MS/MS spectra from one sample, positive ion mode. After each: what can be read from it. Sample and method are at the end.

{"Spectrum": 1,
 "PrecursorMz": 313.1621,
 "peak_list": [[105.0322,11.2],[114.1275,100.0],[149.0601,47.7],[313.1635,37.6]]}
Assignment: The ion is C14H26NaO6+. Another ion of the same compound would help confirm this. Some main peaks are unassigned, so the spectrum may be mixed. RT = 3.5 min

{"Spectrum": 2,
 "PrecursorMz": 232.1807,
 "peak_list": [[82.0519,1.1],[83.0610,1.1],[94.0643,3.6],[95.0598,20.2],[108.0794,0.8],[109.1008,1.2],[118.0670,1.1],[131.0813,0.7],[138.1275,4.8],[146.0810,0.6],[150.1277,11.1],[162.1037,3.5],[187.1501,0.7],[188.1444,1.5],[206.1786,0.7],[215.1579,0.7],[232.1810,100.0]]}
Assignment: Ion C14H22N3+, likely [M+H]+ of C14H21N3; structure open. RT = 3.3 min.
Peaks:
- 83.0610: C4H7N2+
- 94.0643: C6H8N+
- 95.0598: C5H7N2+
- 109.1008: C8H13+
- 138.1275: C9H16N+ loss of C5H6N2
- 150.1277: C10H16N+ loss of C4H6N2
- 232.1810: precursor

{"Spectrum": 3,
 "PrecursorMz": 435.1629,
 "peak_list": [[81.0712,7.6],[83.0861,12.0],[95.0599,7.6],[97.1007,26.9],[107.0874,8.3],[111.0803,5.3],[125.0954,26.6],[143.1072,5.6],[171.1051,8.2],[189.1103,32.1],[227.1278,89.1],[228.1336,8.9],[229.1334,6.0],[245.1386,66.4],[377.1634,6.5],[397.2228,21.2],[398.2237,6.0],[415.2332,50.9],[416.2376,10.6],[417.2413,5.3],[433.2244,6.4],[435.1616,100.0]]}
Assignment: By mass alone: 111.0803 C7H11O+, 97.1007 C7H13+, 95.0599 C5H7N2+. RT = 3.6 min

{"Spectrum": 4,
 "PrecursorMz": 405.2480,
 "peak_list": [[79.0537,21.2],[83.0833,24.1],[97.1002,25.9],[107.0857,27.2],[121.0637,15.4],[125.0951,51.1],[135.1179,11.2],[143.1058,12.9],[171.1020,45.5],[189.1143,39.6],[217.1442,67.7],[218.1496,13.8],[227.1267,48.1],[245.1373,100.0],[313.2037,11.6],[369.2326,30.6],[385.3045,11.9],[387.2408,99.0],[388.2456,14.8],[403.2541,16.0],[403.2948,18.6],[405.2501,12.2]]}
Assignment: The ion is C20H37O8+. A better scan would help confirm this. RT = 3.5 min

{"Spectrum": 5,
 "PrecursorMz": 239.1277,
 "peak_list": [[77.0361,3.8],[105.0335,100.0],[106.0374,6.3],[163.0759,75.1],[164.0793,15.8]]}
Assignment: Ion C13H19O4+, likely [M+H]+ of C13H18O4; structure open. Likely class: Benzene and substituted derivatives. A better scan would help confirm this. RT = 3.5 min.
Ranked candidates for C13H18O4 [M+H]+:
- 17% 1-(2-hydroxypropoxy)propan-2-yl benzoate, CC(O)COCC(C)OC(=O)c1ccccc1
- 8% 1-(1-hydroxypropan-2-yloxy)propan-2-yl benzoate, CC(CO)OCC(C)OC(=O)c1ccccc1
- 8% 2-(2-hydroxypropoxy)propyl benzoate, CC(O)COC(C)COC(=O)c1ccccc1
- 5% 3-(3-hydroxypropoxy)propyl benzoate, O=C(OCCCOCCCO)c1ccccc1
- 4% 2-(1-hydroxypropan-2-yloxy)propyl benzoate, CC(CO)OC(C)COC(=O)c1ccccc1
- 58% not listed
Peaks:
- 105.0335: C7H5O+
- 163.0759: C10H11O2+ loss of C3H8O2

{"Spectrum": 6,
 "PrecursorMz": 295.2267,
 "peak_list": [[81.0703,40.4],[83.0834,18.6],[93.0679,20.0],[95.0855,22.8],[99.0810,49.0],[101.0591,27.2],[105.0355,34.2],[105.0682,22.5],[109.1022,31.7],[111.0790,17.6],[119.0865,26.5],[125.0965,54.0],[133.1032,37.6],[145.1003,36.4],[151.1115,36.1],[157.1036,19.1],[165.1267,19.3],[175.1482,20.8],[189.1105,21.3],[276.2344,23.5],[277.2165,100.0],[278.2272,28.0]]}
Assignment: The ion is C18H31O3+. RT = 3.5 min

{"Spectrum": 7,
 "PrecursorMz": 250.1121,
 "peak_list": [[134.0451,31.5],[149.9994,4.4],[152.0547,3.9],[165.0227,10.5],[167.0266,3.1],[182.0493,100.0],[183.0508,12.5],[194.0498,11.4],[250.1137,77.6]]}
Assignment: Neutral losses: C4H8 to 194.0498, C5H8 to 182.0493. RT = 3.5 min

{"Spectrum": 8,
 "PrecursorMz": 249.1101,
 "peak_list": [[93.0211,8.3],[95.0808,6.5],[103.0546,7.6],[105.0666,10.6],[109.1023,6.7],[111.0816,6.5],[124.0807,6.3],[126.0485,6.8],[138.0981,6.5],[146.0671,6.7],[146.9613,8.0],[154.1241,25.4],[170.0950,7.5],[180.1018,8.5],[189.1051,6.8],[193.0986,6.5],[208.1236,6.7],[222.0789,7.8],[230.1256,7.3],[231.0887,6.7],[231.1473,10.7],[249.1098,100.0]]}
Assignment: Best ion formula, uncertain: C12H18NaO4+. A better scan would help confirm this. RT = 3.3 min

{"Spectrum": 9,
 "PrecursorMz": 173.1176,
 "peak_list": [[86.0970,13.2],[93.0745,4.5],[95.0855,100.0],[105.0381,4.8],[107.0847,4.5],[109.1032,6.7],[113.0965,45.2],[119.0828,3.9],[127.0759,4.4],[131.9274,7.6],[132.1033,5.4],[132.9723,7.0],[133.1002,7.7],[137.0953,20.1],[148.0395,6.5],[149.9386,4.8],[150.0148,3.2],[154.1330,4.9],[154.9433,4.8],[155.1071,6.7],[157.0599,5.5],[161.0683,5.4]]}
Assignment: Neutral losses: 2 H2O to 137.0953, C2H4O2 to 113.0965. By mass alone: 95.0855 C7H11+. RT = 3.3 min

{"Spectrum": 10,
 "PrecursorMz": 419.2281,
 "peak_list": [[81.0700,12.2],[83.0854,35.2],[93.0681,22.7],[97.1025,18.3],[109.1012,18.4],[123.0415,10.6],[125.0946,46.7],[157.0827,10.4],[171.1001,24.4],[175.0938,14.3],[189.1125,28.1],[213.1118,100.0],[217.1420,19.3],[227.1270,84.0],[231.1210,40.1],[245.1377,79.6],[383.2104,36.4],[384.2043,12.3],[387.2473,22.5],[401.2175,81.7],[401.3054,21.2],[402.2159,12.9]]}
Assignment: Best ion formula, uncertain: C20H35O9+. RT = 3.5 min.
Peaks:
- 81.0700: C6H9+
- 83.0854: C6H11+
- 109.1012: C8H13+
- 189.1125: C9H17O4+
- 213.1118: C11H17O4+
- 227.1270: C12H19O4+
- 245.1377: C12H21O5+
- 401.2175: C20H33O8+ loss of H2O

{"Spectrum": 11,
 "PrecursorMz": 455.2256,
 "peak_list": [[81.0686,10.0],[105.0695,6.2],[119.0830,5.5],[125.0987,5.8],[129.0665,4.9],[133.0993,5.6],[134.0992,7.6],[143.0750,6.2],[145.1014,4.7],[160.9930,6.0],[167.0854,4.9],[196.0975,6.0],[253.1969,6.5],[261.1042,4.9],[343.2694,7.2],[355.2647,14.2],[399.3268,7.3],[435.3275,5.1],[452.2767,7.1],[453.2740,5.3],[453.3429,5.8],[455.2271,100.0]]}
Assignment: Best ion formula, uncertain: C21H36NaO9+. A better scan would help confirm this. RT = 3.6 min

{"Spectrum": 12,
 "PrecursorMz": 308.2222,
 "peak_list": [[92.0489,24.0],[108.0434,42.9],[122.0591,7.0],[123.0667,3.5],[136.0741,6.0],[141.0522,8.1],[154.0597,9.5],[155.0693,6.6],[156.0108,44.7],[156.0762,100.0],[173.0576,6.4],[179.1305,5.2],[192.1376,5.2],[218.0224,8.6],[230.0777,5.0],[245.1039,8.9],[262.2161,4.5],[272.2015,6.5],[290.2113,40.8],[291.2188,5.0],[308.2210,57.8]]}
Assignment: Ion C18H30NO3+, likely [M+H]+ of C18H29NO3; structure open. RT = 3.2 min

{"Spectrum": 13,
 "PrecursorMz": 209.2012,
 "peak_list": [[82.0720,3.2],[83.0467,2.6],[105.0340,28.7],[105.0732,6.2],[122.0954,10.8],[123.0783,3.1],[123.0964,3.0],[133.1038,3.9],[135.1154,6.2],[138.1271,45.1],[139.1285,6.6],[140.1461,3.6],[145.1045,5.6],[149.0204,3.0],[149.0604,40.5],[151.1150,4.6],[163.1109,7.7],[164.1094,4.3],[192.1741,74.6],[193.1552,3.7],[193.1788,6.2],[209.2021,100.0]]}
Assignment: Best ion formula, uncertain: C13H25N2+. This spectrum alone may not be enough to confirm it. RT = 3.3 min.
Peaks:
- 122.0954: C8H12N+ loss of C5H13N
- 138.1271: C9H16N+ loss of C4H9N
- 192.1741: C13H22N+ loss of NH3
- 209.2021: precursor

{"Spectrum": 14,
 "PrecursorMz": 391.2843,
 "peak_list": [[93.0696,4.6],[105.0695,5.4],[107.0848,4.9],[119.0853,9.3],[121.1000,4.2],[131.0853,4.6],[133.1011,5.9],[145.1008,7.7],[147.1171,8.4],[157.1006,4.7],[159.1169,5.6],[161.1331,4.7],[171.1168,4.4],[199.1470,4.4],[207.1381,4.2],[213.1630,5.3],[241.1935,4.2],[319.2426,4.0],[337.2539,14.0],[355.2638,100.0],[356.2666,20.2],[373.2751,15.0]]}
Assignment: The ion is C24H39O4+. RT = 3.4 min

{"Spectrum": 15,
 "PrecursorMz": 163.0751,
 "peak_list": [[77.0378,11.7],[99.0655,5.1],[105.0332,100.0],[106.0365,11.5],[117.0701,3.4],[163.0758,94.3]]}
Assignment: Ion C10H11O2+, likely [M+H]+ of C10H10O2; structure open. A better scan would help confirm this. RT = 3.5 min.
Ranked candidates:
- 12% CC(C)C(=O)c1ccc(O)c(O)c1 as [M+H-H2O]+
- 8% Benzoylacetone, CC(=O)CC(=O)c1ccccc1 as [M+H]+
- 6% Allyl benzoate, C=CCOC(=O)c1ccccc1 as [M+H]+
- 74% not listed
Peaks:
- 77.0378: C6H5+ loss of C4H6O2
- 105.0332: C7H5O+ loss of C3H6O
- 163.0758: precursor

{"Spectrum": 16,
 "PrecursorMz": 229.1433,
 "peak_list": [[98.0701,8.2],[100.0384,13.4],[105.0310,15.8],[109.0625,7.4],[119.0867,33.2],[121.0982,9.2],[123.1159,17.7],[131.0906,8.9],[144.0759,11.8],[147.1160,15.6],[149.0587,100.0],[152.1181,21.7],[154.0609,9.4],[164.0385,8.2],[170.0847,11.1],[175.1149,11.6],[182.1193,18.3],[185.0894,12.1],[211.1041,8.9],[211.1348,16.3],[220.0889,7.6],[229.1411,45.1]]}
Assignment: Best ion formula, uncertain: C12H21O4+. RT = 3.4 min

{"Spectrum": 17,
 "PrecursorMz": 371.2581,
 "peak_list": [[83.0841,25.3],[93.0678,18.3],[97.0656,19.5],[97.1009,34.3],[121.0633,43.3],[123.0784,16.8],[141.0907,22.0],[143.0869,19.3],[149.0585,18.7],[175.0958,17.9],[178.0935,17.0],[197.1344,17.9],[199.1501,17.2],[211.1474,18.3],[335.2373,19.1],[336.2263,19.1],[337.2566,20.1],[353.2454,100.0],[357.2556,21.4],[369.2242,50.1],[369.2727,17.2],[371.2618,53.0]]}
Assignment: Neutral losses: 2 H2O to 335.2373. By mass alone: 141.0907 C8H13O2+, 97.1009 C7H13+. RT = 3.4 min

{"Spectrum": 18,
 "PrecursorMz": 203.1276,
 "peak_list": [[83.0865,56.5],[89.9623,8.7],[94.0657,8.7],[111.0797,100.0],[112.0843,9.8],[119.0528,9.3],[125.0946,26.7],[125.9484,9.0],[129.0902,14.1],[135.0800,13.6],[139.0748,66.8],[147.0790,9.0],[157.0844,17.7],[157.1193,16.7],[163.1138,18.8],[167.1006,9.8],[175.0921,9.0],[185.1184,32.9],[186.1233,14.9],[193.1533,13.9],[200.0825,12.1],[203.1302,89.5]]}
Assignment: Neutral losses: C2H6O to 157.0844. RT = 3.4 min

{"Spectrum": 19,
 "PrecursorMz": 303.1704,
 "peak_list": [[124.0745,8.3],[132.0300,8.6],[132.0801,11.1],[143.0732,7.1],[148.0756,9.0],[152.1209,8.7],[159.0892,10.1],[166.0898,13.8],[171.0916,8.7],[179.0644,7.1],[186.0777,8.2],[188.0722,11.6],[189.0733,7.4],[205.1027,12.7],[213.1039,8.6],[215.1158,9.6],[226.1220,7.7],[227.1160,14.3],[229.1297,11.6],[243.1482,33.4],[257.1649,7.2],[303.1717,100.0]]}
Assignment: Neutral losses: CH2O2 to 257.1649, C2H4O2 to 243.1482. By mass alone: 171.0916 C11H11N2+, 132.0801 C9H10N+. RT = 3.6 min

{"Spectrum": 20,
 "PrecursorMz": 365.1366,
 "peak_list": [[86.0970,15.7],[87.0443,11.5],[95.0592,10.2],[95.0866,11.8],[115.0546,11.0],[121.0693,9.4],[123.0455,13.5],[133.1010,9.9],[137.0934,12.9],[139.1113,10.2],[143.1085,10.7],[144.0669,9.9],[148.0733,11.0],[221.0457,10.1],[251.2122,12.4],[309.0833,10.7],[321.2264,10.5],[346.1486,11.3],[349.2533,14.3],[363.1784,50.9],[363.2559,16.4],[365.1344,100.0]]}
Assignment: By mass alone: 139.1113 C9H15O+, 133.1010 C10H13+, 87.0443 C4H7O2+. RT = 3.3 min

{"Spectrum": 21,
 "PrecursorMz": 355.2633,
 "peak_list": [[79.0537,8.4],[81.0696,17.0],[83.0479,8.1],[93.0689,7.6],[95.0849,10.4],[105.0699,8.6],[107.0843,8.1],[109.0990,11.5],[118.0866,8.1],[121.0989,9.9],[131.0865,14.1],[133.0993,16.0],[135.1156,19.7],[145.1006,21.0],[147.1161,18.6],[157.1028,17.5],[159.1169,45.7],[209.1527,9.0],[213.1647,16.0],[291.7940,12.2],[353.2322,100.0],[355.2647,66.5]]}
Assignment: The ion is C24H35O2+. RT = 3.5 min

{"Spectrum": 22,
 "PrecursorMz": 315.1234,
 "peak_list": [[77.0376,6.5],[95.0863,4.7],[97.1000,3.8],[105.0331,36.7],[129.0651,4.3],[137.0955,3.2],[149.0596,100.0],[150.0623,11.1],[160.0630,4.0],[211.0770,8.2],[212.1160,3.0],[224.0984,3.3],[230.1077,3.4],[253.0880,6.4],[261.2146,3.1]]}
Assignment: Likely Diethylene glycol dibenzoate, O=C(OCCOCCOC(=O)c1ccccc1)c1ccccc1 or a close isomer (C18H18O5, [M+H]+). RT = 3.3 min.
Ranked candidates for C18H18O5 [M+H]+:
- 43% Diethylene glycol dibenzoate, O=C(OCCOCCOC(=O)c1ccccc1)c1ccccc1
- 57% not listed
Peaks:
- 77.0376: C6H5+
- 95.0863: C7H11+
- 105.0331: C7H5O+
- 149.0596: C9H9O2+

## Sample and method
Species: Homo sapiens
MS platform: maXis
This injection: extract: 90% EtOH; treatment: antibiotic use within <1 week; clinical group: vaginal birth; material: stool
Dataset: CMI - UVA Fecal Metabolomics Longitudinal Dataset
